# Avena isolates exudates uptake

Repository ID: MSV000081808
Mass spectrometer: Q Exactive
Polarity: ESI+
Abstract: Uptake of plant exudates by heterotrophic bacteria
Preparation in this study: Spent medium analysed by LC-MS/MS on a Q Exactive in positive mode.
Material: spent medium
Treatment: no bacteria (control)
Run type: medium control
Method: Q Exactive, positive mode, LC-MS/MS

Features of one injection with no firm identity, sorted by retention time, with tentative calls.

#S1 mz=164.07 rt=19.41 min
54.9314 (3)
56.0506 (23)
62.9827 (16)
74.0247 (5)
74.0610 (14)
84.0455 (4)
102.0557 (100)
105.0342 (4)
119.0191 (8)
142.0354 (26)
Low-mass fragments fit 102.0557 C4H8NO2+, 74.0610 C3H8NO+, 56.0506 C3H6N+.

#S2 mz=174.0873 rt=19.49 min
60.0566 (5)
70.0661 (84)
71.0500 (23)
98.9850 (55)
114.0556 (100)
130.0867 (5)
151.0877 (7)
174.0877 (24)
Low-mass fragments fit 114.0556 C5H8NO2+, 71.0500 C4H7O+, 70.0661 C4H8N+. Commonly read as 70.0661 (proline immonium), though other structures fit.

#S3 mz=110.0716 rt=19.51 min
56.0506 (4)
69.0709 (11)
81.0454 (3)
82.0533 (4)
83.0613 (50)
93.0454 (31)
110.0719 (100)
Low-mass fragments fit 93.0454 C5H5N2+, 83.0613 C4H7N2+, 56.0506 C3H6N+.

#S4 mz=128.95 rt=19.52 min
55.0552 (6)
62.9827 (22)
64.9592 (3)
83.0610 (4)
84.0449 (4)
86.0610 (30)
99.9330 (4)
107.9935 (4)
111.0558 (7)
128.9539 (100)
Unknown.

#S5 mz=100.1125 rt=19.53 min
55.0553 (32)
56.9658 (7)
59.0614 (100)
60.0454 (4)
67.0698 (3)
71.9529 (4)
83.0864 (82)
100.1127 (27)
Low-mass fragments fit 83.0864 C6H11+, 55.0553 C4H7+.

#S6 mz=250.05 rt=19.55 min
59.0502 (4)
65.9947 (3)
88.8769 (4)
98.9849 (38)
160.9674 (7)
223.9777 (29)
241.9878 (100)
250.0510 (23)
Likely inorganic or metal-containing ion. Estimated probability 0.80.

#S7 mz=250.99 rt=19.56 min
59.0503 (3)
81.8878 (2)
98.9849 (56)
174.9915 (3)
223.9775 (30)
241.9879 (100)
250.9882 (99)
Likely inorganic or metal-containing ion. Estimated probability 0.80.

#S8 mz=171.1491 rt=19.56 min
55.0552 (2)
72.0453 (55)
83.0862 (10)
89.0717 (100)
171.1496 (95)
Low-mass fragments fit 89.0717 C3H9N2O+, 83.0862 C6H11+, 72.0453 C3H6NO+.

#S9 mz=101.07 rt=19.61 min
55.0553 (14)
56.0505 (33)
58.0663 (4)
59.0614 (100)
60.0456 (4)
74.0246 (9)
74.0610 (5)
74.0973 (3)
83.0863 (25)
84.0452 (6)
Low-mass fragments fit 84.0452 C4H6NO+, 74.0610 C3H8NO+, 59.0614 C2H7N2+, 55.0553 C4H7+.

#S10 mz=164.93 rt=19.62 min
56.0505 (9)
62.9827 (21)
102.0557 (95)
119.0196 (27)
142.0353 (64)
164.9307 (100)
Unassigned.

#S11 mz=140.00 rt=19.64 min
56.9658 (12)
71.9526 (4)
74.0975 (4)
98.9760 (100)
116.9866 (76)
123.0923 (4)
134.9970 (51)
Likely inorganic or metal-containing ion. Estimated probability 0.80.

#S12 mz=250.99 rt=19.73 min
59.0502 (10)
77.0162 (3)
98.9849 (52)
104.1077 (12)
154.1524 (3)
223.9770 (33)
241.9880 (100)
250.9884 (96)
Likely inorganic or metal-containing ion. Estimated probability 0.80.

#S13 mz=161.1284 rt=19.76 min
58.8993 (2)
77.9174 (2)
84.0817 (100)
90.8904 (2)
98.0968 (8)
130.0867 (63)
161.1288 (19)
Low-mass fragments fit 98.0968 C6H12N+, 84.0817 C5H10N+. Commonly read as 84.0817 (lysine or pipecolate immonium), though other structures fit.

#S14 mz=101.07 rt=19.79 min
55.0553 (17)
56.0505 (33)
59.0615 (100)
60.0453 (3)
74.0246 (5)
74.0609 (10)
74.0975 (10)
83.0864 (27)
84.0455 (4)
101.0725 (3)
Low-mass fragments fit 74.0609 C3H8NO+, 59.0615 C2H7N2+, 56.0505 C3H6N+.

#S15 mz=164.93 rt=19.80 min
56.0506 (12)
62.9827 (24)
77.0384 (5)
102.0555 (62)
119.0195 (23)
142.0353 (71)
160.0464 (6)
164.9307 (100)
No confident match or formula.

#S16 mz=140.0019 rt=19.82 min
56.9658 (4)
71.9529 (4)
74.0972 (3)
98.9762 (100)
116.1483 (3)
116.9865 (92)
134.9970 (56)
Likely inorganic or metal-containing ion. Estimated probability 0.80.

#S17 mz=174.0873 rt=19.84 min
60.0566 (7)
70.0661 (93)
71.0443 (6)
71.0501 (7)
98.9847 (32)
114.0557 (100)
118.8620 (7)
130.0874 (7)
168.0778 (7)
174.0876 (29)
Low-mass fragments fit 130.0874 C6H12NO2+, 114.0557 C5H8NO2+, 71.0501 C4H7O+, 70.0661 C4H8N+. Commonly read as 70.0661 (proline immonium), though other structures fit.

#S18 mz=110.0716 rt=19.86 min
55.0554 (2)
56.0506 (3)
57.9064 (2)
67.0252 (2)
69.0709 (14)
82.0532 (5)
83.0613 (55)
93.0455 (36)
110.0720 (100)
Low-mass fragments fit 93.0455 C5H5N2+, 83.0613 C4H7N2+, 69.0709 C5H9+, 56.0506 C3H6N+.

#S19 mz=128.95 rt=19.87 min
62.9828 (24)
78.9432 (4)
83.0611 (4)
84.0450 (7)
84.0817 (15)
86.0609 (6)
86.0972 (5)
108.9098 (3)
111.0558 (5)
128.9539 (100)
No annotation.

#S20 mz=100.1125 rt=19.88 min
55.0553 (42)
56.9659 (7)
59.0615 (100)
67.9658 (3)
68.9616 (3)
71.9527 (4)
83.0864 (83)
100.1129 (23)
Low-mass fragments fit 83.0864 C6H11+, 55.0553 C4H7+.

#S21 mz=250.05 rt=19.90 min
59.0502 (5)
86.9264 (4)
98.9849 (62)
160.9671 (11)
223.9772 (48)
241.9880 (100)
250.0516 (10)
Likely inorganic or metal-containing ion. Estimated probability 0.80.

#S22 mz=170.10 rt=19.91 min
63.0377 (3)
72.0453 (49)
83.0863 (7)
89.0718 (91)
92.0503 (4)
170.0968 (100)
Low-mass fragments fit 83.0863 C6H11+.

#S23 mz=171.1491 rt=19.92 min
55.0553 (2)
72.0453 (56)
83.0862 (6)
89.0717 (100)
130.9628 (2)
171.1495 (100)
Low-mass fragments fit 89.0717 C3H9N2O+, 83.0862 C6H11+, 72.0453 C3H6NO+.

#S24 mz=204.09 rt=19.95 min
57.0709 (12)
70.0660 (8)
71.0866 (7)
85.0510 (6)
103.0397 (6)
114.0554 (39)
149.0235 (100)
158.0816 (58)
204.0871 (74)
Low-mass fragments fit 71.0866 C5H11+, 70.0660 C4H8N+, 57.0709 C4H9+.

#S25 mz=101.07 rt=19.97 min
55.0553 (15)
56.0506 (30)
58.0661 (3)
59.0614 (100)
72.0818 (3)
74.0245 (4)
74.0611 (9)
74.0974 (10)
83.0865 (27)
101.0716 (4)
Low-mass fragments fit 59.0614 C2H7N2+, 55.0553 C4H7+.

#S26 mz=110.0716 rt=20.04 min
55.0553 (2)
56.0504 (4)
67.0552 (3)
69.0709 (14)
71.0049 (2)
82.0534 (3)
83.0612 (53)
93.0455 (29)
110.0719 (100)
Low-mass fragments fit 93.0455 C5H5N2+, 83.0612 C4H7N2+, 67.0552 C5H7+, 56.0504 C3H6N+.

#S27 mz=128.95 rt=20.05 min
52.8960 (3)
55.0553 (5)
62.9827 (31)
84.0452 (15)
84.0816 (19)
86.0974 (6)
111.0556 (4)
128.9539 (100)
Not annotated.

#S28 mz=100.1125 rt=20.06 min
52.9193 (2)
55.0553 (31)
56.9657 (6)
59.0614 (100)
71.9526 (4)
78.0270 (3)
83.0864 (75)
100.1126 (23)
Low-mass fragments fit 83.0864 C6H11+, 55.0553 C4H7+.

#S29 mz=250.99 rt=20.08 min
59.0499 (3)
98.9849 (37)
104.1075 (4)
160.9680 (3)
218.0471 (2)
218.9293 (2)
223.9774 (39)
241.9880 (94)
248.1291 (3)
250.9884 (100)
Likely inorganic or metal-containing ion. Estimated probability 0.80.

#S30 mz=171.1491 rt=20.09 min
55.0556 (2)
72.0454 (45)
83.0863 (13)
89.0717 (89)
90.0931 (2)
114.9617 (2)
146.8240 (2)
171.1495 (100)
Low-mass fragments fit 89.0717 C3H9N2O+, 83.0863 C6H11+, 72.0454 C3H6NO+.

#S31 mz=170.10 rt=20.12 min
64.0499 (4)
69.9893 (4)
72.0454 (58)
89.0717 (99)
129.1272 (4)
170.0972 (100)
Not annotated.

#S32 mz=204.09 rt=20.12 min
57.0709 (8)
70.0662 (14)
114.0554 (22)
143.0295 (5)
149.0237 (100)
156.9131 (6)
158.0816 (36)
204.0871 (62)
Low-mass fragments fit 70.0662 C4H8N+, 57.0709 C4H9+.

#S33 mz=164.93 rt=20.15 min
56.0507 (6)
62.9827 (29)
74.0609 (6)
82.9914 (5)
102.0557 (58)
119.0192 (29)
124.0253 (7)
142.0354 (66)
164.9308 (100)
Unknown.

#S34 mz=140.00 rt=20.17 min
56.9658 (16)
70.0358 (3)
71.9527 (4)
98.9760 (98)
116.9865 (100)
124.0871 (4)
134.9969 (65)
Likely inorganic or metal-containing ion. Estimated probability 0.80.
